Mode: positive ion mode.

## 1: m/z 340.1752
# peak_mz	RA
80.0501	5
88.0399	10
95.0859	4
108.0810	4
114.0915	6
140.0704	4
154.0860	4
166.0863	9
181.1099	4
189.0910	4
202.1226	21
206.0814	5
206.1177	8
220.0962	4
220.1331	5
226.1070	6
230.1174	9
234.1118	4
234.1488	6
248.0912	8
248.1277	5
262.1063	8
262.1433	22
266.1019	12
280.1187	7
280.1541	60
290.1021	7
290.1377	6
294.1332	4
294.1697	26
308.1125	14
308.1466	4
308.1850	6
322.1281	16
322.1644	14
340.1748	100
Ion C17H26NO6+, likely [M+H]+ of C17H25NO6; structure open. Eluted at 3.5 min.
Annotated peaks: 80.0501: C5H6N+; 88.0399: C3H6NO2+; 95.0859: C7H11+; 108.0810: C7H10N+; 114.0915: C6H12NO+; 140.0704: C7H10NO2+; 154.0860: C8H12NO2+; 166.0863: C9H12NO2+; 189.0910: C12H13O2+; 202.1226: C13H16NO+; 206.0814: C11H12NO3+; 206.1177: C12H16NO2+; 220.1331: C13H18NO2+; 226.1070: C11H16NO4+; 230.1174: C14H16NO2+; 234.1488: C14H20NO2+; 280.1187: C14H18NO5+ (C3H8O lost); 280.1541: C15H22NO4+ (C2H4O2 lost); 340.1748: precursor

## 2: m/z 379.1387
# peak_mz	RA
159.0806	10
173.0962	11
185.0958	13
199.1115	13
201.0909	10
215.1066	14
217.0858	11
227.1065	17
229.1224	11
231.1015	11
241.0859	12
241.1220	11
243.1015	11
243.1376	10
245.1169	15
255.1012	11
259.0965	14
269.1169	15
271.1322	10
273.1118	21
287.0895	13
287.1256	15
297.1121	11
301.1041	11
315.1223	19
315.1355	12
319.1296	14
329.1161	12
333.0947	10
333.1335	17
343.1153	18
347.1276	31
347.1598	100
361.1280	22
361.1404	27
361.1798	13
Best ion formula, uncertain: C19H23O8+. Eluted at 3.4 min.

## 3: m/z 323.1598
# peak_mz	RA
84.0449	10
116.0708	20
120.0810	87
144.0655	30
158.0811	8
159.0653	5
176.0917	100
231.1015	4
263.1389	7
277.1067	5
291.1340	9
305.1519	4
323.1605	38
Tentatively COC(=O)CCC(NC(=O)C(N)Cc1ccccc1)C(=O)OC or a related isomer (C16H22N2O5, [M+H]+). Likely class: Carboxylic acids and derivatives. Eluted at 3.4 min.
Annotated peaks: 84.0449: C4H6NO+; 116.0708: C5H10NO2+; 120.0810: C8H10N+; 144.0655: C6H10NO3+; 158.0811: C7H12NO3+; 159.0653: C7H11O4+; 176.0917: C7H14NO4+; 231.1015: C14H15O3+ (C2H8N2O2 lost); 263.1389: C14H19N2O3+ (C2H4O2 lost); 291.1340: C15H19N2O4+ (CH4O lost); 323.1605: precursor
Chance of each structure for C16H22N2O5 [M+H]+: 42% COC(=O)CCC(NC(=O)C(N)Cc1ccccc1)C(=O)OC; 58% other

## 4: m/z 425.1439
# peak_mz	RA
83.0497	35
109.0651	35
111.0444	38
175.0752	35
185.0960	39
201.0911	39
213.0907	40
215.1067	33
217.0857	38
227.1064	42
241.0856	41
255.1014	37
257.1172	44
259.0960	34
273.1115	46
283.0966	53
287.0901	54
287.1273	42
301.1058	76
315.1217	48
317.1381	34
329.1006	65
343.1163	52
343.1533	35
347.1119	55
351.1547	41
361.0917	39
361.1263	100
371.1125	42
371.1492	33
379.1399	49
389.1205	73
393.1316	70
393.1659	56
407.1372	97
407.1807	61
The ion is C20H25O10+. A better scan would help confirm this. Eluted at 3.4 min.

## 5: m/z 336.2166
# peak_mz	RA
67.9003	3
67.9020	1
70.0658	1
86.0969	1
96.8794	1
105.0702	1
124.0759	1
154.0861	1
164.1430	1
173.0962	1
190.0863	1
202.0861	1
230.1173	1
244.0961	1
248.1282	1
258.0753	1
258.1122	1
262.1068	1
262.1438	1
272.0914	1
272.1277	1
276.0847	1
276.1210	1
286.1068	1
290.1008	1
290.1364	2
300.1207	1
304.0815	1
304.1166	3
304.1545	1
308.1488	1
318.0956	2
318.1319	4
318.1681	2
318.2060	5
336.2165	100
Best ion formula, uncertain: C19H30NO4+. Eluted at 3.5 min.

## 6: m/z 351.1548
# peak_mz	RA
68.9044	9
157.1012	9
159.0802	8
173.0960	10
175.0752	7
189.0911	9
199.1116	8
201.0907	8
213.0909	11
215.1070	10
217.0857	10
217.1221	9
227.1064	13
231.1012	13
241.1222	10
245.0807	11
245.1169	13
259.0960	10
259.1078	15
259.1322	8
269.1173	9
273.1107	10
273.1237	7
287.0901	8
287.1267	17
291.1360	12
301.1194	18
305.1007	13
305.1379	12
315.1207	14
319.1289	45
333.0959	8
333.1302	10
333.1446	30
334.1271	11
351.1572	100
Best ion formula, uncertain: C17H23N2O6+. A better scan would help confirm this. Eluted at 3.4 min.
Annotated peaks: 157.1012: C12H13+; 159.0802: C11H11O+; 173.0960: C12H13O+; 175.0752: C11H11O2+; 189.0911: C12H13O2+; 199.1116: C14H15O+; 201.0907: C13H13O2+; 213.0909: C14H13O2+; 215.1070: C14H15O2+; 217.0857: C13H13O3+; 217.1221: C14H17O2+; 227.1064: C15H15O2+; 231.1012: C14H15O3+; 241.1222: C16H17O2+; 245.0807: C14H13O4+; 245.1169: C15H17O3+; 259.1078: C14H15N2O3+ (C3H8O3 lost); 273.1237: C15H17N2O3+ (C2H6O3 lost); 301.1194: C16H17N2O4+ (CH6O2 lost); 319.1289: C16H19N2O5+ (CH4O lost); 333.1446: C17H21N2O5+ (H2O lost); 351.1572: precursor

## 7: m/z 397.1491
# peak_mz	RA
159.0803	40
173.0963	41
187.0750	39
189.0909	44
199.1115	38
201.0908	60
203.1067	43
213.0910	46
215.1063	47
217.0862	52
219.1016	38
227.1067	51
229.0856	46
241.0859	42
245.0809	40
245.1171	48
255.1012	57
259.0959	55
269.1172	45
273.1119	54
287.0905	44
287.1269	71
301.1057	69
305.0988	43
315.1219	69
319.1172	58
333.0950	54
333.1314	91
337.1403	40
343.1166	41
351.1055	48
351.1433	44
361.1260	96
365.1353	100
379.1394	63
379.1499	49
Ion C19H25O9+, likely [M+H]+ of C19H24O9; structure open. Eluted at 3.5 min.

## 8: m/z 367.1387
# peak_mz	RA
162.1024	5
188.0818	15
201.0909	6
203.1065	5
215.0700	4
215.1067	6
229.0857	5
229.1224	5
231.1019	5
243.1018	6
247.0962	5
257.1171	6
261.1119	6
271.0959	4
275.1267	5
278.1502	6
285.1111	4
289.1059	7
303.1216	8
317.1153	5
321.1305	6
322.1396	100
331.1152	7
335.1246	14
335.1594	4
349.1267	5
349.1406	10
Ion C18H23O8+, likely [M+H]+ of C18H22O8; structure open. Eluted at 3.5 min.

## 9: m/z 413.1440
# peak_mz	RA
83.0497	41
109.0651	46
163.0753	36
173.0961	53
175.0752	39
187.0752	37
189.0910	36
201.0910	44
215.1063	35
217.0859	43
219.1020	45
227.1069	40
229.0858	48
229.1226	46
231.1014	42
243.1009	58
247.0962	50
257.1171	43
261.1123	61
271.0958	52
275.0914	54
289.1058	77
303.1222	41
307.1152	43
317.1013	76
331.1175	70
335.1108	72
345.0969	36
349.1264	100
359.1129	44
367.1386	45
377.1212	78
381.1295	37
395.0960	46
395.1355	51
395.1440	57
Ion C19H25O10+, likely [M+H]+ of C19H24O10; structure open. Eluted at 3.4 min.
Annotated peaks: 83.0497: C5H7O+; 109.0651: C7H9O+; 163.0753: C10H11O2+; 173.0961: C12H13O+; 175.0752: C11H11O2+; 187.0752: C12H11O2+; 189.0910: C12H13O2+; 201.0910: C13H13O2+; 215.1063: C14H15O2+; 217.0859: C13H13O3+; 219.1020: C13H15O3+; 227.1069: C15H15O2+; 229.0858: C14H13O3+; 229.1226: C15H17O2+; 231.1014: C14H15O3+; 247.0962: C14H15O4+; 257.1171: C16H17O3+; 261.1123: C15H17O4+; 275.0914: C15H15O5+; 331.1175: C18H19O6+ (CH6O4 lost); 345.0969: C18H17O7+ (CH8O3 lost); 359.1129: C19H19O7+ (3 H2O lost); 367.1386: C18H23O8+ (CH2O2 lost); 395.1355: C19H23O9+ (H2O lost)

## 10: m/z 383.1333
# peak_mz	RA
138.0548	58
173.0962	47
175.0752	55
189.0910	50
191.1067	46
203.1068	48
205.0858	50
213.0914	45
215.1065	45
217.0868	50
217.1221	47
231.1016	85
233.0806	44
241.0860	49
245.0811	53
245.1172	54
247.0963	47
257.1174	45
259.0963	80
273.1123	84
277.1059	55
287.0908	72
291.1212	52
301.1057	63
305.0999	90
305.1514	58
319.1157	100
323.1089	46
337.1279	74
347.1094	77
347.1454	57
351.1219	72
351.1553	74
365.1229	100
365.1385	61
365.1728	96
The ion is C18H23O9+. A better scan would help confirm this. Eluted at 3.4 min.

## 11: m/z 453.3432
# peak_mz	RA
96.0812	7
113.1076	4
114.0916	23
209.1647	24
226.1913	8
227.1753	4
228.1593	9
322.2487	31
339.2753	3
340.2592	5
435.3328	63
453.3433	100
The ion is C24H45N4O4+. Eluted at 3.5 min.

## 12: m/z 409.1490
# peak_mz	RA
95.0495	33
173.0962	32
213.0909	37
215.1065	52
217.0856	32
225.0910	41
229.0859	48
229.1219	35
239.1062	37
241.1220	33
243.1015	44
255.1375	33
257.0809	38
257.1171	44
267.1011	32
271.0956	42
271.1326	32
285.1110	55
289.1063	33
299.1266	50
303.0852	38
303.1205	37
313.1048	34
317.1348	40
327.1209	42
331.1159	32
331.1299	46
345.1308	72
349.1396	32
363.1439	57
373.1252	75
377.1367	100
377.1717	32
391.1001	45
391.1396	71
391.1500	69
The ion is C20H25O9+. A better scan would help confirm this. Eluted at 3.5 min.

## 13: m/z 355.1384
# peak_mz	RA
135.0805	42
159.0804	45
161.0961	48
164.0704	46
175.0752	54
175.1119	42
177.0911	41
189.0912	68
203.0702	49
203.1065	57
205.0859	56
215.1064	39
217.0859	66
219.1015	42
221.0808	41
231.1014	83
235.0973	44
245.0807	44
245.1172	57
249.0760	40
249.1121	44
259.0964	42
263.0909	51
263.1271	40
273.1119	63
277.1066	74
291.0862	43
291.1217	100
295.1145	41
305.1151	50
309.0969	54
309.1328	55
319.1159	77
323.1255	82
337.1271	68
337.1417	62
Ion C17H23O8+, likely [M+H]+ of C17H22O8; structure open. Eluted at 3.4 min.
Annotated peaks: 135.0805: C9H11O+; 159.0804: C11H11O+; 161.0961: C11H13O+; 175.0752: C11H11O2+; 175.1119: C12H15O+; 177.0911: C11H13O2+; 189.0912: C12H13O2+; 203.0702: C12H11O3+; 203.1065: C13H15O2+; 205.0859: C12H13O3+; 215.1064: C14H15O2+; 217.0859: C13H13O3+; 219.1015: C13H15O3+; 221.0808: C12H13O4+; 231.1014: C14H15O3+; 235.0973: C13H15O4+; 245.0807: C14H13O4+; 245.1172: C15H17O3+; 249.0760: C13H13O5+; 249.1121: C14H17O4+; 259.0964: C15H15O4+ (C2H8O4 lost); 273.1119: C16H17O4+ (CH6O4 lost); 291.0862: C15H15O6+ (C2H8O2 lost); 309.0969: C15H17O7+ (C2H6O lost)

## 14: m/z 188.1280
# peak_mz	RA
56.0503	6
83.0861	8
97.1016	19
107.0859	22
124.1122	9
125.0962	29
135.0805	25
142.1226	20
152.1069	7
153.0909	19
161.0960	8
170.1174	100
Tentatively 9-amino-9-oxononanoic acid, NC(=O)CCCCCCCC(=O)O (C9H17NO3, [M+H]+). Likely class: Fatty Acyls. Eluted at 3.4 min.
Annotated peaks: 56.0503: C3H6N+; 83.0861: C6H11+; 97.1016: C7H13+ (C2H5NO3 lost); 107.0859: C8H11+ (CH7NO3 lost); 124.1122: C8H14N+ (CH2O2 + H2O lost); 125.0962: C8H13O+ (CH5NO2 lost); 135.0805: C9H11O+ (2 H2O + NH3 lost); 142.1226: C8H16NO+ (CH2O2 lost); 152.1069: C9H14NO+ (2 H2O lost); 153.0909: C9H13O2+ (H2O + NH3 lost); 170.1174: C9H16NO2+ (H2O lost)
Chance of each structure for C9H17NO3 [M+H]+: 52% 9-amino-9-oxononanoic acid, NC(=O)CCCCCCCC(=O)O; 7% 8-amino-7-oxononanoic acid, CC(N)C(=O)CCCCCC(=O)O; 5% 8-amino-2-methyl-8-oxooctanoic acid, CC(CCCCCC(N)=O)C(=O)O; 36% other

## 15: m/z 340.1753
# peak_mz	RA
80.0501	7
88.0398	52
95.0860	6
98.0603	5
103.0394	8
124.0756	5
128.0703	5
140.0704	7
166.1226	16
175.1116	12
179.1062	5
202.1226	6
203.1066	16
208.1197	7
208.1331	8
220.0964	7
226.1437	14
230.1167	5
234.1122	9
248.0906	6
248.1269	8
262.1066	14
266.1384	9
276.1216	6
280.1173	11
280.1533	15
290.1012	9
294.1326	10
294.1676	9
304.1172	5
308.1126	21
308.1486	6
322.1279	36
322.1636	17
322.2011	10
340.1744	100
The ion is C17H26NO6+. A better scan would help confirm this. Eluted at 3.4 min.

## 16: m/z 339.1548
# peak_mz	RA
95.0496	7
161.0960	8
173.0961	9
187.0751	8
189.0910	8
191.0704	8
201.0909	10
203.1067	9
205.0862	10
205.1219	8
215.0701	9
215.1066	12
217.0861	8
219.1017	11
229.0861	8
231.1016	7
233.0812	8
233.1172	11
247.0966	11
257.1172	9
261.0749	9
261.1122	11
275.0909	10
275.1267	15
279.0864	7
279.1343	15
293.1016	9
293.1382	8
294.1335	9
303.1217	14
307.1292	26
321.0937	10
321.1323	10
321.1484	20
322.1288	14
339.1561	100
Best ion formula, uncertain: C16H23N2O6+. Eluted at 3.5 min.
Annotated peaks: 95.0496: C6H7O+; 161.0960: C11H13O+; 173.0961: C12H13O+; 187.0751: C12H11O2+; 189.0910: C12H13O2+; 191.0704: C11H11O3+; 201.0909: C13H13O2+; 203.1067: C13H15O2+; 205.0862: C12H13O3+; 205.1219: C13H17O2+; 215.0701: C13H11O3+; 215.1066: C14H15O2+; 217.0861: C13H13O3+; 219.1017: C13H15O3+; 229.0861: C14H13O3+; 231.1016: C14H15O3+; 233.0812: C13H13O4+; 233.1172: C14H17O3+; 247.0966: C14H15O4+ (C2H8N2O2 lost); 261.1122: C15H17O4+ (CH6N2O2 lost); 279.0864: C14H15O6+ (C2H8N2 lost); 279.1343: C14H19N2O4+ (C2H4O2 lost); 294.1335: C15H20NO5+ (CH3NO lost); 307.1292: C15H19N2O5+ (CH4O lost); 322.1288: C16H20NO6+ (NH3 lost); 339.1561: precursor

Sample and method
Source given for the study: environmental samples
Study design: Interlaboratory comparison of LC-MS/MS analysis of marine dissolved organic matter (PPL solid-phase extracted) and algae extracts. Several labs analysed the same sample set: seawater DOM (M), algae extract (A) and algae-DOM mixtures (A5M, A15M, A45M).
Run details: extract: PPL solid-phase extraction; method: laboratory 9; material: marine dissolved organic matter, PPL extract
Title: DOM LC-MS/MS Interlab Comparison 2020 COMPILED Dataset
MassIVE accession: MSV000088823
